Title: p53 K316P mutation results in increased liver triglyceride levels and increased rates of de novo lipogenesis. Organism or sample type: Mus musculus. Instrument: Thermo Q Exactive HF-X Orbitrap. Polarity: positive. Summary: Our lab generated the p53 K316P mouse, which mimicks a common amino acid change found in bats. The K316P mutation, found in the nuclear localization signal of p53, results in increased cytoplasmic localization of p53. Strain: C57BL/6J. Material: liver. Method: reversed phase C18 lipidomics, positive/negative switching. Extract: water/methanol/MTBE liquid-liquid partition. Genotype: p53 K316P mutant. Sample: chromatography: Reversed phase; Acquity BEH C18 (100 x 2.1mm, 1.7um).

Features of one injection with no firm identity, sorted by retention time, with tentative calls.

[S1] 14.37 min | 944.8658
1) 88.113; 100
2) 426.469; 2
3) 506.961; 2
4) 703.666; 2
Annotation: Tentative composition C60H114NO6+. Estimated probability 0.75.

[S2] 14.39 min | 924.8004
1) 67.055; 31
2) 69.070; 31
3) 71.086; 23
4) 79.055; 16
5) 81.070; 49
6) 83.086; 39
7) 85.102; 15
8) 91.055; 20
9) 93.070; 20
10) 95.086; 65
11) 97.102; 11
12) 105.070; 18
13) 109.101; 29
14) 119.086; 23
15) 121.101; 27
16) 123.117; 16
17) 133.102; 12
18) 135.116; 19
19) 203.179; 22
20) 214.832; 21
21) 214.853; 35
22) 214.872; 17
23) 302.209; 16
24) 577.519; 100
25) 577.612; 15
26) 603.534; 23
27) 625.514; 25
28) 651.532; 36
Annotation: The ion is C59H106NO6+. Class: Glycerolipids. Estimated probability 1.00.
Peaks: 203.179 = C15H23+; 133.102 = C10H13+; 123.117 = C9H15+; 121.101 = C9H13+; 119.086 = C9H11+; 109.101 = C8H13+; 105.070 = C8H9+; 97.102 = C7H13+; 95.086 = C7H11+; 93.070 = C7H9+; 91.055 = C7H7+; 85.102 = C6H13+; 83.086 = C6H11+; 81.070 = C6H9+; 79.055 = C6H7+; 71.086 = C5H11+; 69.070 = C5H9+; 67.055 = C5H7+

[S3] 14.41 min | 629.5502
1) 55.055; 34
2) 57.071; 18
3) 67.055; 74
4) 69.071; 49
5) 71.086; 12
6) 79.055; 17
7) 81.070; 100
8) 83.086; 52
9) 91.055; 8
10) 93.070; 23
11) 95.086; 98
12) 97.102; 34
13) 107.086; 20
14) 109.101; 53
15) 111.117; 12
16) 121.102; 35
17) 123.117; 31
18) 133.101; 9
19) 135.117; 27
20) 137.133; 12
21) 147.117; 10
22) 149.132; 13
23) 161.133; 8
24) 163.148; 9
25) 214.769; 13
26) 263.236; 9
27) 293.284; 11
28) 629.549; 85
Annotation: Tentative composition C41H73O4+. Estimated probability 0.74.
Peaks: 629.549 = C41H73O4+ (precursor); 293.284 = C20H37O+; 163.148 = C12H19+; 161.133 = C12H17+; 149.132 = C11H17+; 147.117 = C11H15+; 137.133 = C10H17+; 135.117 = C10H15+; 133.101 = C10H13+; 123.117 = C9H15+; 121.102 = C9H13+; 111.117 = C8H15+; 109.101 = C8H13+; 107.086 = C8H11+; 97.102 = C7H13+; 95.086 = C7H11+; 93.070 = C7H9+; 91.055 = C7H7+; 83.086 = C6H11+; 81.070 = C6H9+; 79.055 = C6H7+; 71.086 = C5H11+; 69.071 = C5H9+; 67.055 = C5H7+; 57.071 = C4H9+; 55.055 = C4H7+

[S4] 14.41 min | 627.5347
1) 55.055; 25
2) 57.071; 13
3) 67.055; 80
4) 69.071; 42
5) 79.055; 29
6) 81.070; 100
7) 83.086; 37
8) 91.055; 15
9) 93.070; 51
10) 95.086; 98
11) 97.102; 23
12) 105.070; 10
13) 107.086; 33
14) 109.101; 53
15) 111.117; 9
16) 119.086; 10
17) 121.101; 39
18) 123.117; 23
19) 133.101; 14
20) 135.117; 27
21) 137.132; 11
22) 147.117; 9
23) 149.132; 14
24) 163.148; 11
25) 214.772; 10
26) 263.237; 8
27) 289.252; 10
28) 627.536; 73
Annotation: Tentative composition C41H71O4+. Estimated probability 0.87.
Peaks: 627.536 = C41H71O4+ (precursor); 263.237 = C18H31O+; 163.148 = C12H19+; 149.132 = C11H17+; 147.117 = C11H15+; 137.132 = C10H17+; 135.117 = C10H15+; 133.101 = C10H13+; 123.117 = C9H15+; 121.101 = C9H13+; 119.086 = C9H11+; 111.117 = C8H15+; 109.101 = C8H13+; 107.086 = C8H11+; 105.070 = C8H9+; 97.102 = C7H13+; 95.086 = C7H11+; 93.070 = C7H9+; 91.055 = C7H7+; 83.086 = C6H11+; 81.070 = C6H9+; 79.055 = C6H7+; 69.071 = C5H9+; 67.055 = C5H7+; 57.071 = C4H9+; 55.055 = C4H7+

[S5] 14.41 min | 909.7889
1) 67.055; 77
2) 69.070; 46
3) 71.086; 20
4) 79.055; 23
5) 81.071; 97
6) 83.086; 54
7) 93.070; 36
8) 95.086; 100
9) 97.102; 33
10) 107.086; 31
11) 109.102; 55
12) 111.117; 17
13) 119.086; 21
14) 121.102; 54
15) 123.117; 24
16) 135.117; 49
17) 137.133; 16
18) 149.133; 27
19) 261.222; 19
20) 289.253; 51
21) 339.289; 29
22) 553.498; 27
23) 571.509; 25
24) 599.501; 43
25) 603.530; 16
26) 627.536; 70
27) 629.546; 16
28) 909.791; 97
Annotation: Tentative composition C59H105O6+.
Peaks: 909.791 = C59H105O6+ (precursor); 627.536 = C41H71O4+; 571.509 = C38H67O3+; 553.498 = C38H65O2+; 289.253 = C20H33O+; 261.222 = C18H29O+; 149.133 = C11H17+; 137.133 = C10H17+; 135.117 = C10H15+; 123.117 = C9H15+; 121.102 = C9H13+; 119.086 = C9H11+; 111.117 = C8H15+; 109.102 = C8H13+; 107.086 = C8H11+; 97.102 = C7H13+; 95.086 = C7H11+; 93.070 = C7H9+; 83.086 = C6H11+; 81.071 = C6H9+; 79.055 = C6H7+; 71.086 = C5H11+; 69.070 = C5H9+; 67.055 = C5H7+

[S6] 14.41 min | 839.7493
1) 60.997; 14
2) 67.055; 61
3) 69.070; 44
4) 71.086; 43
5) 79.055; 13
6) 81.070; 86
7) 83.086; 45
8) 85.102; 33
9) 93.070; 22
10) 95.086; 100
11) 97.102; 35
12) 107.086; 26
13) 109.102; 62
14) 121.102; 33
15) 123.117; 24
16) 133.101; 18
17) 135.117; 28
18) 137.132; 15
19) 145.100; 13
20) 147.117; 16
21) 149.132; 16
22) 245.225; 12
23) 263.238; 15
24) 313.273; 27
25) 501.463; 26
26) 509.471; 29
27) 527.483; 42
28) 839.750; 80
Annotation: Tentative composition C55H99O5+.
Peaks: 839.750 = C55H99O5+ (precursor); 527.483 = C36H63O2+; 263.238 = C18H31O+; 149.132 = C11H17+; 147.117 = C11H15+; 137.132 = C10H17+; 135.117 = C10H15+; 133.101 = C10H13+; 123.117 = C9H15+; 121.102 = C9H13+; 109.102 = C8H13+; 107.086 = C8H11+; 97.102 = C7H13+; 95.086 = C7H11+; 93.070 = C7H9+; 85.102 = C6H13+; 83.086 = C6H11+; 81.070 = C6H9+; 79.055 = C6H7+; 71.086 = C5H11+; 69.070 = C5H9+; 67.055 = C5H7+

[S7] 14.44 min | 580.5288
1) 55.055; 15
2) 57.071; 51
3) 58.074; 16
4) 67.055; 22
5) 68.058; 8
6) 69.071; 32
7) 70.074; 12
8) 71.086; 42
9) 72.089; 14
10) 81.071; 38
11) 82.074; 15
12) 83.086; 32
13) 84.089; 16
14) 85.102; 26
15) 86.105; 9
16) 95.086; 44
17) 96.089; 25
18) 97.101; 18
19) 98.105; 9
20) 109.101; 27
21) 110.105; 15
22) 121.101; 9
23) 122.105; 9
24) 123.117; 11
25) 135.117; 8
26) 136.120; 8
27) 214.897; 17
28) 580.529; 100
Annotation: Tentative composition C36H70NO4+. Another ion of the same compound would help confirm this. Estimated probability 0.81.
Peaks: 580.529 = C36H70NO4+ (precursor); 135.117 = C10H15+; 123.117 = C9H15+; 121.101 = C9H13+; 109.101 = C8H13+; 97.101 = C7H13+; 95.086 = C7H11+; 85.102 = C6H13+; 83.086 = C6H11+; 81.071 = C6H9+; 71.086 = C5H11+; 69.071 = C5H9+; 67.055 = C5H7+; 57.071 = C4H9+; 55.055 = C4H7+

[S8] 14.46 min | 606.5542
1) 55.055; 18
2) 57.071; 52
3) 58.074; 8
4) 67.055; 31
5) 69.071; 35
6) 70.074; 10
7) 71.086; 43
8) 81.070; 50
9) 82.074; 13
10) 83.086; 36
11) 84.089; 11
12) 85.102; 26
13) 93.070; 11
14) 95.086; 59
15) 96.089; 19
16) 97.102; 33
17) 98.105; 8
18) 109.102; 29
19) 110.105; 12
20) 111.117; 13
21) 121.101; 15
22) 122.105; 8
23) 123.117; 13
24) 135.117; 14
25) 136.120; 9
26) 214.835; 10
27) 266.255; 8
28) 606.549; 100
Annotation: Tentative composition C39H73O4+.
